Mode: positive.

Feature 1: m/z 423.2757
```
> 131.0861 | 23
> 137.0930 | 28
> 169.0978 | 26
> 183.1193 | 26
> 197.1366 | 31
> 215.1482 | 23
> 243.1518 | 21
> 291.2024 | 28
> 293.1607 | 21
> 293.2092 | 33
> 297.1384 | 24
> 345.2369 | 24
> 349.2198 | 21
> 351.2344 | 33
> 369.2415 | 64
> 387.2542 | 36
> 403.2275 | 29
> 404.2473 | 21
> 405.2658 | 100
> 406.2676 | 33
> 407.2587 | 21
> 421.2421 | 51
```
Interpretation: The ion is C24H39O6+. This scan alone may not settle the call. Retention time: 4.2 min.

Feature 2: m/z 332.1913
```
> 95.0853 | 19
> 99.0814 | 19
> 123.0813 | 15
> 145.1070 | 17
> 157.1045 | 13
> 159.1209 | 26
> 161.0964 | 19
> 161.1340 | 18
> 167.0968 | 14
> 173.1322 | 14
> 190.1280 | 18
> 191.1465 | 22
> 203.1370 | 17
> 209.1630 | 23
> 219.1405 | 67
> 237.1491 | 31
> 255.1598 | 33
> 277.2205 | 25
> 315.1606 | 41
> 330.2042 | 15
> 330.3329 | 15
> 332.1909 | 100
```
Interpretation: Tentative composition C16H30NO4S+. This scan alone may not settle the call. (p = 0.52). Retention time: 4.2 min.
Fragment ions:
m/z 95.0853 C7H11+
m/z 99.0814 C6H11O+
m/z 123.0813 C8H11O+
m/z 157.1045 C9H17S+
m/z 159.1209 C9H19S+
m/z 161.0964 C11H13O+
m/z 173.1322 C13H17+
m/z 191.1465 C10H23OS+
m/z 219.1405 C11H23O2S+
m/z 255.1598 C14H23O4+
m/z 315.1606 C16H27O4S+
m/z 332.1909 C16H30NO4S+ precursor

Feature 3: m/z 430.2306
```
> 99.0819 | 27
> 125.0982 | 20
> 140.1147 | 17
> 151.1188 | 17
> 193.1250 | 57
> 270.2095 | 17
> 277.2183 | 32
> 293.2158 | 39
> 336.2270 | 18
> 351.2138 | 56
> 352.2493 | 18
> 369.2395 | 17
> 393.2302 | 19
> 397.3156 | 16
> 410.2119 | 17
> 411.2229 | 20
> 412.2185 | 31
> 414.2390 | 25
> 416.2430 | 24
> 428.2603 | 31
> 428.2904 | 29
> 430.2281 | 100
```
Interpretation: Mass differences fit H2O to 412.2185. Small ions: 99.0819 C6H11O+. No confident formula. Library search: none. Retention time: 4.2 min.

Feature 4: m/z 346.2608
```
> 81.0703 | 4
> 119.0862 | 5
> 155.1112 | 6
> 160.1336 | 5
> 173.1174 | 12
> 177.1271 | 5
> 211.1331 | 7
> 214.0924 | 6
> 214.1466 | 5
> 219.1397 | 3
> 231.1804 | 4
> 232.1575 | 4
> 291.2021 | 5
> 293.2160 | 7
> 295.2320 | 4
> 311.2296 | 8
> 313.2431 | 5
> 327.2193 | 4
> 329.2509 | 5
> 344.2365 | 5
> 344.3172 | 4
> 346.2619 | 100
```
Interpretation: Small ions: 81.0703 C6H9+. No confident formula. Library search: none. Retention time: 4.2 min.

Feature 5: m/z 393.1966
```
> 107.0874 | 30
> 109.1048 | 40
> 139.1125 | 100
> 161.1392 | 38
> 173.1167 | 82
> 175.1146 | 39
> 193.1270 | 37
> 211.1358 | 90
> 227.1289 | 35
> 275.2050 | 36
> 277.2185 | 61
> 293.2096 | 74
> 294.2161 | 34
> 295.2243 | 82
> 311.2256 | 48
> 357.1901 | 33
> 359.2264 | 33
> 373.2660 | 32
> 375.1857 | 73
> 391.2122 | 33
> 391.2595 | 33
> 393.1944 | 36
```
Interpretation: Mass differences fit H2O to 375.1857. Small ions: 161.1392 C6H17N4O+. Tentative formulas, best first: C17H34N2O4PS+, score 0.09; C19H29N4O3S+, score 0.08. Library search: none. Retention time: 4.2 min.

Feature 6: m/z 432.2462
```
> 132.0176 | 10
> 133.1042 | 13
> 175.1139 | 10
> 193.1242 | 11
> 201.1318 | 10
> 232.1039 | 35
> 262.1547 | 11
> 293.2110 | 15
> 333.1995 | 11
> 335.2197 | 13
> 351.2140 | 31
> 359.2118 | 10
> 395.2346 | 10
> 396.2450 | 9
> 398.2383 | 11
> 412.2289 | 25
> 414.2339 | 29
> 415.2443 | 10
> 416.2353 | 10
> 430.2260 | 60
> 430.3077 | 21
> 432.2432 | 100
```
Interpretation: Ion C21H35N3NaO5+, likely [M+Na]+ of C21H35N3O5; structure open. Class: Carboxylic acids and derivatives. Another ion of the same compound would help confirm this. (p = 0.89). Retention time: 4.2 min.
Fragment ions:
m/z 193.1242 C12H17O2+
m/z 232.1039 C10H15N3NaO2+
m/z 414.2339 C21H33N3NaO4+
m/z 432.2432 C21H35N3NaO5+ precursor

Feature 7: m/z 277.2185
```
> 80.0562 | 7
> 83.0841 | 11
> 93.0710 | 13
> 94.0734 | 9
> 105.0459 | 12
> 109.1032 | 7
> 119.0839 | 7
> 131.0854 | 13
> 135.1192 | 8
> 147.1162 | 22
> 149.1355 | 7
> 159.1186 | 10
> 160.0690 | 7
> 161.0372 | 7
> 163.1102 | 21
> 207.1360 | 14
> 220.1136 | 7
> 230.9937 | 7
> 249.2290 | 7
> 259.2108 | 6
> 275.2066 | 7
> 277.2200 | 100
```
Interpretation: Small ions: 93.0710 C7H9+. Tentative formulas, best first: C18H29O2+, score 0.45. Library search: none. Retention time: 4.2 min.

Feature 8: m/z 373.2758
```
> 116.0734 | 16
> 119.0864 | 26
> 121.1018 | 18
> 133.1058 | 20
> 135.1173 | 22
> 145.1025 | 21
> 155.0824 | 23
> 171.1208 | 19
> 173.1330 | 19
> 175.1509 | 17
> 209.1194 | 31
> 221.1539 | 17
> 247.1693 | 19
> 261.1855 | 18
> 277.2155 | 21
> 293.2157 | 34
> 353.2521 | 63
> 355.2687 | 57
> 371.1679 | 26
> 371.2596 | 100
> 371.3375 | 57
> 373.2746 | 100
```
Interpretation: The ion is C24H37O3+. This scan alone may not settle the call. Retention time: 4.2 min.

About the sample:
Organism or sample type: Mus musculus
Acquired on: maXis
Preparation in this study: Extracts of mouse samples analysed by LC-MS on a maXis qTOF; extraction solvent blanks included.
Genotype: Cd8a knockout
Model: MUP-uPA
Data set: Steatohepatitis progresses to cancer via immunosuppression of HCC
Keywords: HCC, NAFLD, NASH
